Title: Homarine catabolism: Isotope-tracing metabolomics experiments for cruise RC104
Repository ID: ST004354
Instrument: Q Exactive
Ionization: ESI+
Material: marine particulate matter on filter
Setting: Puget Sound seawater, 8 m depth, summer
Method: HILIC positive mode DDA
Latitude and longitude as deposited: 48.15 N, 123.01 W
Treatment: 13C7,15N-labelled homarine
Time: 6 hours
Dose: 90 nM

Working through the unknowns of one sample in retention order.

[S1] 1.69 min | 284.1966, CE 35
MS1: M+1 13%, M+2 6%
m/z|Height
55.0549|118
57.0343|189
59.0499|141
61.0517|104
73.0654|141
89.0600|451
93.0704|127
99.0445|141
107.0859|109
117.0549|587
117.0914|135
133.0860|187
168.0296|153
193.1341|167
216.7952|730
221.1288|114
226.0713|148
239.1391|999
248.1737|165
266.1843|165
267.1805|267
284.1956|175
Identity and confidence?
Ion formula probably C14H26N3O3+.
Peaks: 55.0549: C4H7+; 57.0343: C3H5O+; 59.0499: C3H7O+; 73.0654: C4H9O+; 93.0704: C7H9+ (C7H17N3O3 lost); 99.0445: C5H7O2+ (C9H19N3O lost); 107.0859: C8H11+ (C6H15N3O3 lost); 117.0549: C5H9O3+ (C9H17N3 lost); 117.0914: C6H13O2+ (C8H13N3O lost); 193.1341: C11H17N2O+ (C3H9NO2 lost); 221.1288: C12H17N2O2+ (C2H9NO lost); 239.1391: C12H19N2O3+ (C2H7N lost); 284.1956: C14H26N3O3+ (precursor)

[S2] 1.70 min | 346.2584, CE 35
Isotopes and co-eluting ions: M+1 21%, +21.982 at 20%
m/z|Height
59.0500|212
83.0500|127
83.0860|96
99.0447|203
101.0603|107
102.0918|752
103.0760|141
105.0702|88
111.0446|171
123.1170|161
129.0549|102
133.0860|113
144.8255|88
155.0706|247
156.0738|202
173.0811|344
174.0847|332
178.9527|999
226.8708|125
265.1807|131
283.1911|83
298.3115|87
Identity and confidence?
Ion formula probably C18H36NO5+.
Peaks: 59.0500: C3H7O+; 83.0500: C5H7O+; 83.0860: C6H11+; 99.0447: C5H7O2+; 101.0603: C5H9O2+; 102.0918: C5H12NO+; 103.0760: C5H11O2+; 105.0702: C8H9+; 111.0446: C6H7O2+; 123.1170: C9H15+; 129.0549: C6H9O3+; 155.0706: C8H11O3+ (C10H25NO2 lost); 173.0811: C8H13O4+ (C10H23NO lost); 265.1807: C16H25O3+ (C2H11NO2 lost); 283.1911: C16H27O4+ (C2H9NO lost)

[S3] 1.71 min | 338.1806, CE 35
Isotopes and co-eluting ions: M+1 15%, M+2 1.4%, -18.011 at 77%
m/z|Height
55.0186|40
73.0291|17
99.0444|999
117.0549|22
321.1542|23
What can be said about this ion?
Tentatively C=CC(=O)OCCOCCOCCOCCOCCC(=O)O (C14H24O8, [M+NH4]+). Likely class: Carboxylic acids and derivatives.
Peaks: 99.0444: C5H7O2+
Structure candidates for C14H24O8 [M+NH4]+, most likely first: 0.67 C=CC(=O)OCCOCCOCCOCCOCCC(=O)O; 0.03 C=C1C(=O)OCCOCCOCCOCCOCCOC1O (in silico); 0.30 not listed

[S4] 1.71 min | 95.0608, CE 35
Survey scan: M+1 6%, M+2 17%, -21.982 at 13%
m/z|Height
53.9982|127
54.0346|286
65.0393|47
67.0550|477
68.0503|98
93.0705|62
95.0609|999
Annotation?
Mass differences fit HCN to 68.0503. No confident formula. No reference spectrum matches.

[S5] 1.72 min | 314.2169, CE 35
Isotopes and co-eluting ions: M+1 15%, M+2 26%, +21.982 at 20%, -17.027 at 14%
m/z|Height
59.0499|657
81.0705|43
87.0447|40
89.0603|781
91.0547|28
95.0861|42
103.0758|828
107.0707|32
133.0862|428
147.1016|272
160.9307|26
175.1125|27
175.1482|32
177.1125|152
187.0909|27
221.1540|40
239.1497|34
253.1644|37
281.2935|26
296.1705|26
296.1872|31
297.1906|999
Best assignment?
[M+NH4]+ of C13H28O7, probably hexaethylene glycol monomethyl ether, COCCOCCOCCOCCOCCOCCO. Likely class: Organooxygen compounds.
Peaks: 59.0499: C3H7O+; 81.0705: C6H9+; 87.0447: C4H7O2+; 89.0603: C4H9O2+; 95.0861: C7H11+; 103.0758: C5H11O2+ from *CCOCCOC; 133.0862: C6H13O3+ (C7H19NO4 lost); 147.1016: C7H15O3+ from *CCOCCOCCOC; 297.1906: C13H29O7+ (NH3 lost)
Structure candidates for C13H28O7 [M+NH4]+, most likely first: 0.77 hexaethylene glycol monomethyl ether, COCCOCCOCCOCCOCCOCCO; 0.23 not listed

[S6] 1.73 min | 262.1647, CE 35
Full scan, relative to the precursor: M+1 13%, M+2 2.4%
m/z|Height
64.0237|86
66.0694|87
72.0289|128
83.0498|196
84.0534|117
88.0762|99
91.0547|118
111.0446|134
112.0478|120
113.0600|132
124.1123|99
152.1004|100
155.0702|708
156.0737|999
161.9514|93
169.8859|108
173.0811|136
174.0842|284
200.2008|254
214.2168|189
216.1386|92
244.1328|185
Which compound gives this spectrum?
Ion formula probably C12H24NO5+. This ion alone may not settle the call. Much of the strong signal is not assigned to this ion.

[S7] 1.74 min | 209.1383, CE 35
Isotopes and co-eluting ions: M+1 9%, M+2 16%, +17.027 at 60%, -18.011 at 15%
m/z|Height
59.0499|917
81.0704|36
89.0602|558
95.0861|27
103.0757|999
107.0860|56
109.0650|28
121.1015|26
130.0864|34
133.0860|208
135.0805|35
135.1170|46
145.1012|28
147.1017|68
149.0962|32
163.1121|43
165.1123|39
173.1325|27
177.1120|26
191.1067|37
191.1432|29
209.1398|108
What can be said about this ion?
[M+H]+ of C9H20O5, probably COCCOCCOCCOCCO. Likely class: Organooxygen compounds.
Peaks: 59.0499: C3H7O+ (C6H14O4 lost); 89.0602: C4H9O2+ (C5H12O3 lost); 103.0757: C5H11O2+ from *CCOCCOC; 107.0860: C8H11+ (CH10O5 lost); 133.0860: C6H13O3+ (C3H8O2 lost); 147.1017: C7H15O3+ from *CCOCCOCCOC; 209.1398: C9H21O5+ (precursor)
Structure candidates for C9H20O5 [M+H]+, most likely first: 0.78 COCCOCCOCCOCCO; 0.22 not listed

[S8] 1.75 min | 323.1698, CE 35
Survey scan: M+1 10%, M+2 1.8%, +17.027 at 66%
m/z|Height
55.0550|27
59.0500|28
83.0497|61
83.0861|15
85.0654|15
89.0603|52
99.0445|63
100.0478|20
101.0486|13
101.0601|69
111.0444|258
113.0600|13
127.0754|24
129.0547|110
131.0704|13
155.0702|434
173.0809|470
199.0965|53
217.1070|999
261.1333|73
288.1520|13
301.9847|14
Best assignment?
[M+H]+ of C14H26O8, probably bis[2-(2-hydroxyethoxy)ethyl] hexanedioate, O=C(CCCCC(=O)OCCOCCO)OCCOCCO. Likely class: Fatty Acyls.
Peaks: 83.0497: C5H7O+; 89.0603: C4H9O2+ from *CCOCCO; 99.0445: C5H7O2+; 101.0601: C5H9O2+; 111.0444: C6H7O2+; 129.0547: C6H9O3+ (C8H18O5 lost); 155.0702: C8H11O3+ (C6H16O5 lost); 173.0809: C8H13O4+ (C6H14O4 lost); 217.1070: C10H17O5+ from *C(=O)CCCCC(=O)OCCOCCO; 261.1333: C12H21O6+ from *CCOC(=O)CCCCC(=O)OCCOCCO
Structure candidates for C14H26O8 [M+H]+, most likely first: 0.73 bis[2-(2-hydroxyethoxy)ethyl] hexanedioate, O=C(CCCCC(=O)OCCOCCO)OCCOCCO; 0.27 not listed

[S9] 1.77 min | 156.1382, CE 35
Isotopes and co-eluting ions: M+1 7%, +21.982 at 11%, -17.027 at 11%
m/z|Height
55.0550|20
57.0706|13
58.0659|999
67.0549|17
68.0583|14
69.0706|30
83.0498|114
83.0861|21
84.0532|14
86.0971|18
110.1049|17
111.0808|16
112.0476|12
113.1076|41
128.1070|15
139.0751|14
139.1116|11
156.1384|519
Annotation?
[M+H]+ of C9H17NO, probably Triacetonamine, CC1(C)CC(=O)CC(C)(C)N1.
Peaks: 58.0659: C3H8N+ (C6H10O lost); 83.0498: C5H7O+ (C4H11N lost); 156.1384: C9H18NO+ (precursor)
Structure candidates for C9H17NO [M+H]+, most likely first: 0.84 Triacetonamine, CC1(C)CC(=O)CC(C)(C)N1; 0.16 not listed

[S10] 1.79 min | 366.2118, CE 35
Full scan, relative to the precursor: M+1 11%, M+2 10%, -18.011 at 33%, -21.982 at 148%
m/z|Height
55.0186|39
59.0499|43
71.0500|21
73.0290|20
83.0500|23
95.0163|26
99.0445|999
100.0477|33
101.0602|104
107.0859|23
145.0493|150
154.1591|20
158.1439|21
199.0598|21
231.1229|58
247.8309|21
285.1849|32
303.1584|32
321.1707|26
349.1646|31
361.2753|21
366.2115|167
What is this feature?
Ion C16H32NO8+, likely [M+NH4]+ of C16H28O8; structure open.
Peaks: 59.0499: C3H7O+; 99.0445: C5H7O2+; 101.0602: C5H9O2+; 145.0493: C6H9O4+; 231.1229: C11H19O5+ (C5H13NO3 lost); 366.2115: C16H32NO8+ (precursor)
Structure candidates for C16H28O8 [M+NH4]+, most likely first: 0.41 C=CC(=O)OCCOCCOCCOCCOCCC(=O)OCC; 0.59 not listed

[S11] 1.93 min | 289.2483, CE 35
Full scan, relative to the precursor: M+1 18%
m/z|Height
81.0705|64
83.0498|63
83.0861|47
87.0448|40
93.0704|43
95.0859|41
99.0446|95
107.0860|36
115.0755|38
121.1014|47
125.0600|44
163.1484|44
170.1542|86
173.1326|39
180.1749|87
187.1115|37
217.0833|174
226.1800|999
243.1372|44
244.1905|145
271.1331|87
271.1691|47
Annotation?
Ion formula probably C15H33N2O3+. This spectrum alone may not be enough to confirm it.
Peaks: 81.0705: C6H9+; 83.0498: C5H7O+; 83.0861: C6H11+; 87.0448: C4H7O2+; 93.0704: C7H9+ (C8H24N2O3 lost); 95.0859: C7H11+ (C8H22N2O3 lost); 99.0446: C5H7O2+ (C10H26N2O lost); 121.1014: C9H13+ (C6H20N2O3 lost); 125.0600: C7H9O2+ (C8H24N2O lost); 163.1484: C12H19+ (C3H14N2O3 lost); 170.1542: C10H20NO+ (C5H13NO2 lost); 180.1749: C12H22N+ (C3H11NO3 lost); 226.1800: C13H24NO2+ (C2H9NO lost); 244.1905: C13H26NO3+ (C2H7N lost)

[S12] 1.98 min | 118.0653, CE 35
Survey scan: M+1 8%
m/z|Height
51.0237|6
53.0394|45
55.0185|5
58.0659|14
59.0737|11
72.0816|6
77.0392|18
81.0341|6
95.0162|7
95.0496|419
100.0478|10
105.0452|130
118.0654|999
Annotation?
Ion formula probably C8H8N+.

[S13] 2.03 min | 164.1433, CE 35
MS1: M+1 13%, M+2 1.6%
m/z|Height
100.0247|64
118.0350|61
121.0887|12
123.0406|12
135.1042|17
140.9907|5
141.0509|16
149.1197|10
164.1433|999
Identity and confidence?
Ion formula probably C11H18N+.

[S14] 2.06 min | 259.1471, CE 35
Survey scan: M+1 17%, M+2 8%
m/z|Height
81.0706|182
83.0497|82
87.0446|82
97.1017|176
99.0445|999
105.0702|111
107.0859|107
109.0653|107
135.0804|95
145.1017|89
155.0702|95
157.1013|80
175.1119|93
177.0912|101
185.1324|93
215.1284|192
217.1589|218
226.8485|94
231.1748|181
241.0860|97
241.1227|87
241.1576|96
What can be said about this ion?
Low-mass fragments fit 157.1013 C12H13+, 145.1017 C11H13+, 109.0653 C7H9O+, 107.0859 C8H11+, 105.0702 C8H9+, 99.0445 C5H7O2+, 97.1017 C7H13+, 87.0446 C4H7O2+, 83.0497 C5H7O+. Ranked ion formulas (unconfirmed): C12H23N2O2S+, score 0.40. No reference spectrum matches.

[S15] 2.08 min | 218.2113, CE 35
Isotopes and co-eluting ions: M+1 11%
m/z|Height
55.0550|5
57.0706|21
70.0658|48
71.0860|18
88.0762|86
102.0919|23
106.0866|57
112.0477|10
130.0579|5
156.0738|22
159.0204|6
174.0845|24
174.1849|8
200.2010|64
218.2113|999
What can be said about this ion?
Tentatively 2-[2-hydroxyethyl(octyl)amino]ethanol, CCCCCCCCN(CCO)CCO (C12H27NO2, [M+H]+).
Peaks: 55.0550: C4H7+ (C8H21NO2 lost); 57.0706: C4H9+ (C8H19NO2 lost); 70.0658: C4H8N+ (C8H20O2 lost); 71.0860: C5H11+ (C7H17NO2 lost); 88.0762: C4H10NO+ (C8H18O lost); 102.0919: C5H12NO+ (C7H16O lost); 106.0866: C4H12NO2+ (C8H16 lost); 174.1849: C10H24NO+ (C2H4O lost); 200.2010: C12H26NO+ (H2O lost); 218.2113: C12H28NO2+ (precursor)
Structure candidates, most likely first: 0.58 2-[2-hydroxyethyl(octyl)amino]ethanol, CCCCCCCCN(CCO)CCO as [M+H]+; 0.07 Dodecanoic acid, CCCCCCCCCCCC(=O)O as [M+NH4]+; 0.35 not listed
